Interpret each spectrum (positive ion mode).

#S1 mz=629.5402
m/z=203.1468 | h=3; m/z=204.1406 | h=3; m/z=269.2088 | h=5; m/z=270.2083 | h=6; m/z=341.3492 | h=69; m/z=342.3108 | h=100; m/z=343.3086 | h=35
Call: Best ion formula, uncertain: C41H71O4+. What was isolated is the M+2 isotope of that ion. It comes off at 56.9 min.

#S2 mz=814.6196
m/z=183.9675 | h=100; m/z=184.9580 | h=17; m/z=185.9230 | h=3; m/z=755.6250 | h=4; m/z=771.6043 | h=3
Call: Best ion formula, uncertain: C46H87NO8P+. What was isolated is the M+2 isotope of that ion. It comes off at 56.8 min.

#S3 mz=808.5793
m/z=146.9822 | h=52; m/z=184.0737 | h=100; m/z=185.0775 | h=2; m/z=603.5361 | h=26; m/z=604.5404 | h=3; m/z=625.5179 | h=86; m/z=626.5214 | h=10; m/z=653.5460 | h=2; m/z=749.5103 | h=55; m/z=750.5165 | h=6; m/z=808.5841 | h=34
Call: Precursor loses C3H9N to 749.5103. Best ion formula, uncertain: C44H84NNaO8P+. This scan alone may not settle the call. Estimated probability 0.72. It comes off at 56.9 min.

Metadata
Organism: Homo sapiens
Instrument: LTQ Orbitrap Velos
Study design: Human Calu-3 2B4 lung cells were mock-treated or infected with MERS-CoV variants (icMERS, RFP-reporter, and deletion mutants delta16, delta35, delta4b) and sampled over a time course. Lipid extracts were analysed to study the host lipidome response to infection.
Sample metadata: time: 7 hours; material: Calu-3 2B4 cells; treatment: MERS-CoV delta16 mutant infection; method: lipidomics, positive mode
Title: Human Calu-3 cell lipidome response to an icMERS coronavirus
